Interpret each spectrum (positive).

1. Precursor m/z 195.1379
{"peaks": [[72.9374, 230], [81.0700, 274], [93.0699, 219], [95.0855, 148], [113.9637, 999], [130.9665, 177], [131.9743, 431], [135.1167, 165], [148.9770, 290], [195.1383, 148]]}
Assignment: Composition C12H19O2+; not identified further. Much of the strong signal is not assigned to this ion. tR 388 s.

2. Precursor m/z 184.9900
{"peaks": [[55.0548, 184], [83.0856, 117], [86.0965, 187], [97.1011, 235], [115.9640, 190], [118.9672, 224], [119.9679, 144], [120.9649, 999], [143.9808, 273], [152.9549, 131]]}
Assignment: Likely inorganic or metal-containing ion. tR 388 s.

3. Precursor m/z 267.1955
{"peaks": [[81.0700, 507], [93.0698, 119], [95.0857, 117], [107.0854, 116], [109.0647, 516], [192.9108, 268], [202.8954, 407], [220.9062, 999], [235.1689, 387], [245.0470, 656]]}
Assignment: Composition C16H27O3+; not identified further. This scan alone may not settle the call. tR 389 s.

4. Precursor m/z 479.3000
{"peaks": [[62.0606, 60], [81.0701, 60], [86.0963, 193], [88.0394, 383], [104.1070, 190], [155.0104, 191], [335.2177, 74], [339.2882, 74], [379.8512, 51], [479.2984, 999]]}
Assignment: Small ions: 104.1070 C5H14NO+, 88.0394 C3H6NO2+, 86.0963 C5H12N+, 81.0701 C6H9+, 62.0606 C2H8NO+. Often a marker: 104.1070 (choline), 86.0963 (leucine or isoleucine immonium); isomers are possible. tR 389 s.

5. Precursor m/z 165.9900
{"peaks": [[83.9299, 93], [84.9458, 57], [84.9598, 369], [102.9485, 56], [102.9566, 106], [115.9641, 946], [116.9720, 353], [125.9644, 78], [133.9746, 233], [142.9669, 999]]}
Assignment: Likely inorganic or metal-containing ion. tR 389 s.

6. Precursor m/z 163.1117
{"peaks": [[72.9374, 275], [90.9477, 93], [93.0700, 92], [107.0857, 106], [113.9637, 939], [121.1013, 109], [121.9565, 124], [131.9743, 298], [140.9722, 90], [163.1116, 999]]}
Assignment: Tentative composition C11H15O+. Much of the strong signal is not assigned to this ion. tR 390 s.

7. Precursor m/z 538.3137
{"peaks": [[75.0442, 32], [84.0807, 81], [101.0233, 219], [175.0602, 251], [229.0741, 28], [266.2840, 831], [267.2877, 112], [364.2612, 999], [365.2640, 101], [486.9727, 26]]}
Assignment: A weak lead: PE O-20:2;O2, C25H48NO9P, [M+H]+. tR 390 s.
Peaks: 84.0807 C5H10N+ | 101.0233 C4H5O3+ | 175.0602 C7H11O5+ | 266.2840 C18H36N+ | 364.2612 C18H39NO4P+ (C7H10O5 lost)

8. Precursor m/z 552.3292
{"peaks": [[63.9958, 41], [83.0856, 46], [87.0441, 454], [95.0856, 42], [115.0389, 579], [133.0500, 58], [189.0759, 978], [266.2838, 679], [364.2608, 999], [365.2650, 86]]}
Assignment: Tentative composition C26H51NO9P+. tR 392 s.
Peaks: 83.0856 C6H11+ | 87.0441 C4H7O2+ | 95.0856 C7H11+ | 115.0389 C5H7O3+ | 133.0500 C5H9O4+ | 189.0759 C8H13O5+ | 266.2838 C18H36N+ | 364.2608 C18H39NO4P+ (C8H12O5 lost)

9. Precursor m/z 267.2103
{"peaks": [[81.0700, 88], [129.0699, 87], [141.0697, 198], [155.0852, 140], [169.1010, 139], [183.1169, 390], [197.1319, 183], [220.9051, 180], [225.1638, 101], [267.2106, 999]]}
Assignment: Tentative composition C20H27+. tR 395 s.
Peaks: 81.0700 C6H9+ (C14H18 lost) | 129.0699 C10H9+ (C10H18 lost) | 141.0697 C11H9+ (C9H18 lost) | 155.0852 C12H11+ (C8H16 lost) | 169.1010 C13H13+ (C7H14 lost) | 183.1169 C14H15+ (C6H12 lost) | 197.1319 C15H17+ (C5H10 lost) | 225.1638 C17H21+ (C3H6 lost) | 267.2106 C20H27+ (precursor)

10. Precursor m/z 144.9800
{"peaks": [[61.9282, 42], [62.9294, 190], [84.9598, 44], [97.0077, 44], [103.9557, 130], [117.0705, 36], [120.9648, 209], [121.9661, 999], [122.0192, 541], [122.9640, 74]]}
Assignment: Likely inorganic or metal-containing ion. tR 397 s.

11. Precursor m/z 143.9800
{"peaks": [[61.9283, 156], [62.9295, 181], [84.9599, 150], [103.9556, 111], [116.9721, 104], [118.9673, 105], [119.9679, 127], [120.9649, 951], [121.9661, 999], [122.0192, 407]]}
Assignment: Likely inorganic or metal-containing ion. tR 397 s.

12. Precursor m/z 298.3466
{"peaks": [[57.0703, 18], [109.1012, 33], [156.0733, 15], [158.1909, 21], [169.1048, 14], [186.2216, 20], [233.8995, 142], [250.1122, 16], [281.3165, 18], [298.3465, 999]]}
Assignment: Composition C20H44N+; not identified further. This scan alone may not settle the call. tR 397 s.

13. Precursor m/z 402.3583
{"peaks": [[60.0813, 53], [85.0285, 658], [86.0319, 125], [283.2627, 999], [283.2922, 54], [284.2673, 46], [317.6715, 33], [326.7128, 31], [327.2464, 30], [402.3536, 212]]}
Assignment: Tentative composition C23H48NO4+. tR 398 s.
Peaks: 60.0813 C3H10N+ | 85.0285 C4H5O2+ | 283.2627 C18H35O2+ (C5H13NO2 lost) | 402.3536 C23H48NO4+ (precursor)

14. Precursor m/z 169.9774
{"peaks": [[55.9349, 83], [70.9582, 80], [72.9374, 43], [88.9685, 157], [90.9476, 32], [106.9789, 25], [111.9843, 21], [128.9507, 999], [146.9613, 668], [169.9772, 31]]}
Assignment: Likely inorganic or metal-containing ion. tR 398 s.

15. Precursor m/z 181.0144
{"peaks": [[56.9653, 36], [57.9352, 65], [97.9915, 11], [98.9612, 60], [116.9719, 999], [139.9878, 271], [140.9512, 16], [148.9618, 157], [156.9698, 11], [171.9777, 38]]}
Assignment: Likely inorganic or metal-containing ion. tR 399 s.

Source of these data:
Organism: Mus musculus
MS platform: Q Exactive
Preparation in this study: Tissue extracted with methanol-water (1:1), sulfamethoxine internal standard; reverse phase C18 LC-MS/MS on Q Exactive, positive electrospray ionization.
Sample: method: C18 reverse phase, positive ESI, Q Exactive; extract: methanol-water (1:1); sex: female; material: uterus
Project: ABX 3D Mouse Plates 17-21
